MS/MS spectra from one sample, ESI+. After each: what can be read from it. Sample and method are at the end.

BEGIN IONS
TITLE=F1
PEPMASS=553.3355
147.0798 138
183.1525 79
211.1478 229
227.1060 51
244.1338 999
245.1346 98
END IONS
Ion formula probably C26H45N6O7+. RT 2.6 min.
Ranked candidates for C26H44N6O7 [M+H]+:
  CC(C)CC(N)C(=O)N1CCCC1C(=O)NC(C(=O)N1CCCC1C(=O)NC(CCC(N)=O)C(=O)O)C(C)C (0.22)
  other (0.78)

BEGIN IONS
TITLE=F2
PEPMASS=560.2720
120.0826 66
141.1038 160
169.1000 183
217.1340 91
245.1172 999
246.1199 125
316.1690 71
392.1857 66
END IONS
Fragments: 217.1340 C13H17N2O+, 169.1000 C8H13N2O2+, 141.1038 C7H13N2O+. Likely CC(N)C(=O)N1CCCC1C(=O)NC(Cc1ccccc1)C(=O)N1CCCC1C(=O)NC(CCC(=O)O)C(=O)O or a close isomer (C27H37N5O8, [M+H]+). RT 2.8 min.
Ranked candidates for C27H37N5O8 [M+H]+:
  CC(N)C(=O)N1CCCC1C(=O)NC(Cc1ccccc1)C(=O)N1CCCC1C(=O)NC(CCC(=O)O)C(=O)O (0.77)
  other (0.23)

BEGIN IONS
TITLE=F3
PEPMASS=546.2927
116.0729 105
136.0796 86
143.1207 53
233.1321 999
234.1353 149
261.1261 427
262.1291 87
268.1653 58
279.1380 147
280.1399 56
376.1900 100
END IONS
[M+H]+ of C27H39N5O7; a weak lead is CC(N)C(=O)NC(C(=O)N1CCCC1C(=O)NC(Cc1ccc(O)cc1)C(=O)N1CCCC1C(=O)O)C(C)C or something close to it. Class: Polypeptides. RT 2.8 min.
Ranked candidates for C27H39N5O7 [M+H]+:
  CC(N)C(=O)NC(C(=O)N1CCCC1C(=O)NC(Cc1ccc(O)cc1)C(=O)N1CCCC1C(=O)O)C(C)C (0.64)
  other (0.36)

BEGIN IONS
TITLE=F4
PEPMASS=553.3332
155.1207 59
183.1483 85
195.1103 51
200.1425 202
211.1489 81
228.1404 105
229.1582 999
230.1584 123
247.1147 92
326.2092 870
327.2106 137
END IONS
Assigned ions: 326.2092 C16H28N3O4+, 228.1404 C15H18NO+, 211.1489 C16H19+, 195.1103 C5H15N4O4+. [M+H]+ of C26H44N6O7; a weak lead is CCC(C)C(NC(=O)C(N)CC(N)=O)C(=O)N1CCCC1C(=O)N1CCCC1C(=O)NC(CC(C)C)C(=O)O or something close to it. RT 3.4 min.
Ranked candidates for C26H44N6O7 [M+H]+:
  CCC(C)C(NC(=O)C(N)CC(N)=O)C(=O)N1CCCC1C(=O)N1CCCC1C(=O)NC(CC(C)C)C(=O)O (0.08)
  CC(C)CC(NC(=O)C1CCCN1C(=O)C1CCCN1C(=O)C(NC(=O)C(N)CCC(N)=O)C(C)C)C(=O)O (in silico) (0.07)
  CCC(C)C(NC(=O)C1CCCN1C(=O)C1CCCN1C(=O)C(NC(=O)C(N)CC(N)=O)C(C)CC)C(=O)O (in silico) (0.04)
  other (0.81)

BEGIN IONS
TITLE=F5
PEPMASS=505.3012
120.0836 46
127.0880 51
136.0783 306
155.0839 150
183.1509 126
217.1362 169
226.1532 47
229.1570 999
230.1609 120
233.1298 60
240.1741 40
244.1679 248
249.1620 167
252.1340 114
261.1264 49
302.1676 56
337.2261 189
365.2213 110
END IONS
Ion C26H41N4O6+, likely [M+H]+ of C26H40N4O6; structure open. RT 3.4 min.

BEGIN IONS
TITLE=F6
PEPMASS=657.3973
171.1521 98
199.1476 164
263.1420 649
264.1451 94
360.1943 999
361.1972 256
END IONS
Likely CC(C)C(N)C(=O)NC(C(=O)NC(C(=O)N1CCCC1C(=O)N1CCCC1C(=O)NC(Cc1ccccc1)C(=O)O)C(C)C)C(C)C or a close isomer (C34H52N6O7, [M+H]+). Class: Polypeptides. RT 3.8 min.
Ranked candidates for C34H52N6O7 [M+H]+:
  CC(C)C(N)C(=O)NC(C(=O)NC(C(=O)N1CCCC1C(=O)N1CCCC1C(=O)NC(Cc1ccccc1)C(=O)O)C(C)C)C(C)C (0.72)
  other (0.28)

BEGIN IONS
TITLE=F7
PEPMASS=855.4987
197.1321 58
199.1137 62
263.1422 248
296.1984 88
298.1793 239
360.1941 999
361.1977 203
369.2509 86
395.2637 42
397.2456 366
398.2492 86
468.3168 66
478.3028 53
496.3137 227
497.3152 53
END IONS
[M+H]+ of C43H66N8O10; a weak lead is CC(C)C(NC(=O)C(NC(=O)C1CCCN1C(=O)C(N)C(C)O)C(C)C)C(=O)NC(C(=O)N1CCCC1C(=O)N1CCCC1C(=O)NC(Cc1ccccc1)C(=O)O)C(C)C or something close to it. RT 4.0 min.
Ranked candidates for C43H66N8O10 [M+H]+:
  CC(C)C(NC(=O)C(NC(=O)C1CCCN1C(=O)C(N)C(C)O)C(C)C)C(=O)NC(C(=O)N1CCCC1C(=O)N1CCCC1C(=O)NC(Cc1ccccc1)C(=O)O)C(C)C (0.60)
  other (0.40)

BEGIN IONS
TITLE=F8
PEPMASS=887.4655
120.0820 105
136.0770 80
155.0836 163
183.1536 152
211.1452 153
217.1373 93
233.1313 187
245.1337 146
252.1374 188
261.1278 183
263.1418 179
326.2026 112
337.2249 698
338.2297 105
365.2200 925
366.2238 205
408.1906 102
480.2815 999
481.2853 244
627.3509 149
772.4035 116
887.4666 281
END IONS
Ion C46H63N8O10+, likely [M+H]+ of C46H62N8O10; structure open. Class: Carboxylic acids and derivatives. RT 4.1 min.
Ranked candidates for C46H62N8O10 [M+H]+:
  CCC(C)C(NC(=O)C1CCCN1C(=O)CNC(=O)C1CCCN1C(=O)C(Cc1ccccc1)NC(=O)C1CCCN1C(=O)C(N)Cc1ccc(O)cc1)C(=O)N1CCCC1C(=O)O (0.30)
  CC(C)CC(NC(=O)C1CCCN1C(=O)CNC(=O)C1CCCN1C(=O)C(Cc1ccccc1)NC(=O)C1CCCN1C(=O)C(N)Cc1ccc(O)cc1)C(=O)N1CCCC1C(=O)O (in silico) (0.03)
  other (0.67)

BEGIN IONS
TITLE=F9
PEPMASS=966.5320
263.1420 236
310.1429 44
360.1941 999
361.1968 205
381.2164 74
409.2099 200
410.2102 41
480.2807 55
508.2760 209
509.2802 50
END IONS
Ion C48H72N9O12+, likely [M+H]+ of C48H71N9O12; structure open. This scan alone may not settle the call. RT 4.3 min.

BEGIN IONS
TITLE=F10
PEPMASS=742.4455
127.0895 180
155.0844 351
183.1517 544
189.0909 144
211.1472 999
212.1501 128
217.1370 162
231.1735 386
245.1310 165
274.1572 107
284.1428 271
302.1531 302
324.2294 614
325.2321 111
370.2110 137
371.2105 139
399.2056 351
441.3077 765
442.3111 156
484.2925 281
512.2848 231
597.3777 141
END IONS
Ion C38H60N7O8+, likely [M+H]+ of C38H59N7O8; structure open. This scan alone may not settle the call. RT 4.4 min.
Ranked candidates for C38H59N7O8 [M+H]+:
  CCC(C)C(NC(=O)C(NC(=O)C1CCCN1C(=O)C(Cc1ccccc1)NC(=O)C1CCCN1C(=O)CN)C(C)CC)C(=O)NC(C(=O)O)C(C)C (0.30)
  CCC(C)C(NC(=O)C1CCCN1C(=O)C(Cc1ccccc1)NC(=O)C1CCCN1C(=O)CN)C(=O)NC(CC(C)C)C(=O)NC(C(=O)O)C(C)C (0.09)
  other (0.61)

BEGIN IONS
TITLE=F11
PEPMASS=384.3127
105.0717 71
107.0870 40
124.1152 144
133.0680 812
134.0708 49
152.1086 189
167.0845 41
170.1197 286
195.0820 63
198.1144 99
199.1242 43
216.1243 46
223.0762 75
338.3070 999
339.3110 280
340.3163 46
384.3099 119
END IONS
Ion formula probably C22H42NO4+. RT 7.1 min.

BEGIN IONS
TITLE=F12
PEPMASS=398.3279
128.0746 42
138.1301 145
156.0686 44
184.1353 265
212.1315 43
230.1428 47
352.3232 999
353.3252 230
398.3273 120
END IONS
Assigned ions: 352.3232 C22H42NO2+, 212.1315 C11H18NO3+, 184.1353 C10H18NO2+, 138.1301 C9H16N+. Ion formula probably C23H44NO4+. RT 7.3 min.

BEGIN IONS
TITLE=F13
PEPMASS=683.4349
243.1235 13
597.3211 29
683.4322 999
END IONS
Ion formula probably C37H63O11+. This scan alone may not settle the call. RT 7.6 min.

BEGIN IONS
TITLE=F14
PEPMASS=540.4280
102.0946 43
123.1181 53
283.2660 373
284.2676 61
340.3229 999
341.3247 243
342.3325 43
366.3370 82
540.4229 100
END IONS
Ion C31H58NO6+, likely [M+H]+ of C31H57NO6; structure open. RT 8.4 min.
Ranked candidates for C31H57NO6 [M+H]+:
  CCCCCCCCCCCCCCCC(=O)OCCN1C(C)(C)CC(OC(=O)CCC(=O)O)CC1(C)C (in silico) (0.23)
  other (0.77)

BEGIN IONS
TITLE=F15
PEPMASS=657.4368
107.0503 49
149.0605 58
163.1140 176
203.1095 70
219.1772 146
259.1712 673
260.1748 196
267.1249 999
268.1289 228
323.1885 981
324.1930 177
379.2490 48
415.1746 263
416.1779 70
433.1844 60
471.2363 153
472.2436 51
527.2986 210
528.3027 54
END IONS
[M+H]+ of C39H60O8; best candidate, uncertain: CC(C)(C)c1cc(CCC(=O)OCC(CO)(CO)COC(=O)CCc2cc(C(C)(C)C)c(O)c(C(C)(C)C)c2)cc(C(C)(C)C)c1O. RT 9.0 min.
Ranked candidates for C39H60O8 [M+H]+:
  CC(C)(C)c1cc(CCC(=O)OCC(CO)(CO)COC(=O)CCc2cc(C(C)(C)C)c(O)c(C(C)(C)C)c2)cc(C(C)(C)C)c1O (0.63)
  CC(C)(C)c1cc(CCC(=O)OCC(C)(COC(=O)CCc2cc(C(C)(C)C)c(O)c(C(C)(C)C)c2)C(O)O)cc(C(C)(C)C)c1O (0.07)
  other (0.30)

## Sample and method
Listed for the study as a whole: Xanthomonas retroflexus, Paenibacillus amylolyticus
Acquired on: microTOF LC
Medium: 50% tryptic soy agar
Extract: pooled methanol, butanol and ethyl acetate
Time: 24 h
Dataset: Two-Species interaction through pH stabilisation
